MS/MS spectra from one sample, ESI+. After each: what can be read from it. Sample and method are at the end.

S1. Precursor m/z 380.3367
89.0602 16, 133.0851 20, 151.0956 5 (C6H15O4+), 177.1115 6, 195.1226 100 (C8H19O5+), 363.3099 79 (C20H43O5+), 380.3360 50 (C20H46NO5+ (precursor))
ID: [M+NH4]+ of C20H42O5; probably 3,6,9,12-Tetraoxatetracosan-1-ol, CCCCCCCCCCCCOCCOCCOCCOCCO or a near isomer. Class: Organooxygen compounds. Estimated probability 0.79. tR 103 s.
Structure candidates for C20H42O5 [M+NH4]+, most likely first: 3,6,9,12-Tetraoxatetracosan-1-ol, CCCCCCCCCCCCOCCOCCOCCOCCO: 79%; 2-[2-[2-[2-(3-methylundecoxy)ethoxy]ethoxy]ethoxy]ethanol, CCCCCCCCC(C)CCOCCOCCOCCOCCO: 4%; other: 17%

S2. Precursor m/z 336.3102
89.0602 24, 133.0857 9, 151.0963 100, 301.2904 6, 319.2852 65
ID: Precursor loses NH3 to 319.2852. By mass alone: 89.0602 C4H9O2+. Possible markers: 89.0602 (polyethylene glycol unit). tR 108 s.

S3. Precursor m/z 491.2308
147.0205 4 (C5H8O3P+), 165.0304 9 (C5H10O4P+), 183.0410 15, 229.0025 37 (C5H11O6P2+), 379.1084 8 (C15H25O7P2+), 435.1700 100 (C19H33O7P2+), 491.2318 23 (C23H41O7P2+ (precursor))
ID: Tentative composition C23H41O7P2+. Class: Benzene and substituted derivatives. Estimated probability 0.59. tR 109 s.

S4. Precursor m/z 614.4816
89.0610 5, 133.0858 11 (C6H13O3+), 177.1119 7 (C8H17O4+), 221.1383 2 (C10H21O5+), 371.2282 3 (C16H35O9+), 415.2540 43 (C18H39O10+), 597.4556 6 (C31H65O10+), 614.4821 100 (C31H68NO10+ (precursor))
ID: Likely formula C31H64O10 ([M+NH4]+, ion C31H68NO10+). Estimated probability 0.85. tR 110 s.
Structure candidates for C31H64O10 [M+NH4]+, most likely first: CCCCCCCCCCCCCOCCOCCOCCOCCOCCOCCOCCOCCOCCO: 5%; CCCCCCCC(CCCCC)OCCOCCOCCOCCOCCOCCOCCOCCOCCO: 5%; CCCCCCCCCCCC(C)OCCOCCOCCOCCOCCOCCOCCOCCOCCO (in silico): 3%; other: 87%

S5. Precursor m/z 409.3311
57.0728 5, 71.0868 5, 85.1019 4 (C6H13+), 151.0749 12 (C9H11O2+), 163.0746 5 (C10H11O2+), 165.0912 16 (C10H13O2+), 177.0900 12 (C11H13O2+), 179.1052 6, 191.1052 6, 205.1228 4 (C13H17O2+), 219.1362 5, 233.1523 3, 251.1631 4 (C15H23O3+), 265.1809 6 (C16H25O3+), 279.1924 4, 293.2076 6, 307.2259 6 (C19H31O3+), 321.2430 6 (C20H33O3+), 335.2566 6 (C21H35O3+), 373.3074 6, 391.3232 5, 409.3291 100 (C25H45O4+ (precursor))
ID: Tentative composition C25H45O4+. A better scan would help confirm this. Estimated probability 0.81. tR 111 s.

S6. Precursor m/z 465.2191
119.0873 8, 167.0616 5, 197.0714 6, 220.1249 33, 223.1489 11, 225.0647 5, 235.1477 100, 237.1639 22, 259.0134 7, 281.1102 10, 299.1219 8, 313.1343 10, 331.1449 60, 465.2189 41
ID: Formula candidates: C27H33N2O3S+ 0.47. tR 111 s.

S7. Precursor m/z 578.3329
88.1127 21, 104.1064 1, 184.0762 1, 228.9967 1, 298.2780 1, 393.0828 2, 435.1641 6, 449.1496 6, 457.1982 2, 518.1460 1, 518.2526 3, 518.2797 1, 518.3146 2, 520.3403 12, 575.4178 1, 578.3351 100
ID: Precursor loses C2H4O2 to 518.3146. By mass alone: 104.1064 C5H14NO+, 88.1127 C5H14N+. tR 112 s.

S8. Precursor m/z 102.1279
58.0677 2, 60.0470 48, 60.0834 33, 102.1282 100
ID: Tentative composition C6H16N+. tR 116 s.

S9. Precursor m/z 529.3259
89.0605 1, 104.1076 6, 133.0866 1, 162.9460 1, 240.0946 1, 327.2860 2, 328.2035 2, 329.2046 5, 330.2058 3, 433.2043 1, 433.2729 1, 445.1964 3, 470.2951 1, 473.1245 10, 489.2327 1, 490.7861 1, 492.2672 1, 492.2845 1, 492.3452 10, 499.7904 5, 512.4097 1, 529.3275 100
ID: Tentative composition C26H51NaO7P+. This ion alone may not settle the call. tR 117 s.

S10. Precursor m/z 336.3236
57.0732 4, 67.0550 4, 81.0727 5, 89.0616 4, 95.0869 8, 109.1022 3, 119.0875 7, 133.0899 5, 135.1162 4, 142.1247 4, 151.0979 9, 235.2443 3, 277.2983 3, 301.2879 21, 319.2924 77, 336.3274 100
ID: Tentative composition C22H42NO+. A better scan would help confirm this. tR 119 s.

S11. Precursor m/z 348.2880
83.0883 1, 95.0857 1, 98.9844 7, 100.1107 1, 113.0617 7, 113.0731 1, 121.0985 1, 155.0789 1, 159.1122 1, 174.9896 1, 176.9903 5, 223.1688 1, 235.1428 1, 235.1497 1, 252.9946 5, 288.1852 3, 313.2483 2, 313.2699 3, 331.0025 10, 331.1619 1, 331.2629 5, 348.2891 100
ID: Tentative composition C22H38NO2+. tR 119 s.

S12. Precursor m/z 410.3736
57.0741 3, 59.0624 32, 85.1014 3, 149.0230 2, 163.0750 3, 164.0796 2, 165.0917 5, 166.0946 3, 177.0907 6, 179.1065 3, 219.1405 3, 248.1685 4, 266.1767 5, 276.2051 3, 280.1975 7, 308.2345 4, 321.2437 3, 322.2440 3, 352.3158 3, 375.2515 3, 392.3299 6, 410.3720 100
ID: By mass alone: 165.0917 C10H13O2+, 85.1014 C6H13+. tR 119 s.

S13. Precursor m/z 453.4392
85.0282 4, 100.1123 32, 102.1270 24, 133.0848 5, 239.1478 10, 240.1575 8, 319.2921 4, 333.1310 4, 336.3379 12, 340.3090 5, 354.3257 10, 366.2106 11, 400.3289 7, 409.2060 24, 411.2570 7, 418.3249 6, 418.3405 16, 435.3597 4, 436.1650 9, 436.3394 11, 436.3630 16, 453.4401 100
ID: By mass alone: 102.1270 C6H16N+, 100.1123 C6H14N+, 85.0282 C4H5O2+. tR 119 s.

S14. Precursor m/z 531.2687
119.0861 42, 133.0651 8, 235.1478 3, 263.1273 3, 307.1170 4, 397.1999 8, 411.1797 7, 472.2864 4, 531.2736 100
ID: By mass alone: 119.0861 C9H11+. Formula candidates: C28H39N2O8+ 0.24. tR 120 s.

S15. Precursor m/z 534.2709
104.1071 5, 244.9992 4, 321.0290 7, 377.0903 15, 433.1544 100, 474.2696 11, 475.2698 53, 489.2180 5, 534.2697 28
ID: Formula candidates: C25H44NO9S+ 0.11. tR 120 s.

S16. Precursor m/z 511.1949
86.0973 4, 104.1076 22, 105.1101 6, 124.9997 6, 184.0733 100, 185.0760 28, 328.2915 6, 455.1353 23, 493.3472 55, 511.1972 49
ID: Precursor loses C4H8 to 455.1353. By mass alone: 104.1076 C5H14NO+. Possible markers: 104.1076 (choline). tR 121 s.

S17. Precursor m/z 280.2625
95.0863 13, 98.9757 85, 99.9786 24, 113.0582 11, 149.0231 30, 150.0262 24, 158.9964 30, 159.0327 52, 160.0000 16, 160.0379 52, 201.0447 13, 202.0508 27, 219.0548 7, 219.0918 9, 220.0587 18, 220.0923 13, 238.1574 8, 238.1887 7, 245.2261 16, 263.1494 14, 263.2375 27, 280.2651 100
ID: Tentative composition C18H34NO+. A better scan would help confirm this. Much of the strong signal is not assigned to this ion. tR 124 s.

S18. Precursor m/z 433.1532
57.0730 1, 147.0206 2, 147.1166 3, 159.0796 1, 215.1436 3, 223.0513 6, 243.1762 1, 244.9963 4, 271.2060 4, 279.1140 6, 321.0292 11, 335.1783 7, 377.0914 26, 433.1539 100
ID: Precursor loses C4H8 to 377.0914, H3PO4 to 335.1783. By mass alone: 147.1166 C11H15+. tR 124 s.

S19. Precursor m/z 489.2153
147.0200 11 (C5H8O3P+), 321.0285 39 (C11H15O7P2+), 377.0911 100 (C15H23O7P2+), 433.1533 64 (C19H31O7P2+), 489.2161 72 (C23H39O7P2+ (precursor))
ID: Tentative composition C23H39O7P2+. This ion alone may not settle the call. Estimated probability 0.80. tR 124 s.

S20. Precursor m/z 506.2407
147.0203 10 (C5H8O3P+), 321.0291 37 (C11H15O7P2+), 377.0918 100 (C15H23O7P2+), 433.1541 66 (C19H31O7P2+), 489.2161 87 (C23H39O7P2+), 506.2438 26 (C23H42NO7P2+ (precursor))
ID: Likely formula C23H38O7P2 ([M+NH4]+, ion C23H42NO7P2+). Estimated probability 0.81. tR 124 s.
Structure candidates for C23H38O7P2 [M+NH4]+, most likely first: CC(C)(C)c1cc(C(C)(C)C)c(OP2OCC3(CO2)COP(=O)(O)OC3)c(C(C)(C)C)c1 (in silico): 18%; other: 82%

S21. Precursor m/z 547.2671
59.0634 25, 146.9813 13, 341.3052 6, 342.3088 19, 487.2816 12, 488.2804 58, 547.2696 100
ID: Tentative composition C25H45N2O7P2+. This ion alone may not settle the call. tR 125 s.

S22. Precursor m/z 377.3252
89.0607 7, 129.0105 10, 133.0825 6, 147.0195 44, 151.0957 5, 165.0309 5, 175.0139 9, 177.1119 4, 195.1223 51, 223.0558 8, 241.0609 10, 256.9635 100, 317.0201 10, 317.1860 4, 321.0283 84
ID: Tentative composition C21H45O5+. tR 126 s.

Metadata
Source: Rattus norvegicus
Method: RP LC-QTOF
Material: plasma
Treatment: 8 weeks exercise training
Strain: low responder to training (LRT)
Time: 106 week of age
Sex: Female
Title: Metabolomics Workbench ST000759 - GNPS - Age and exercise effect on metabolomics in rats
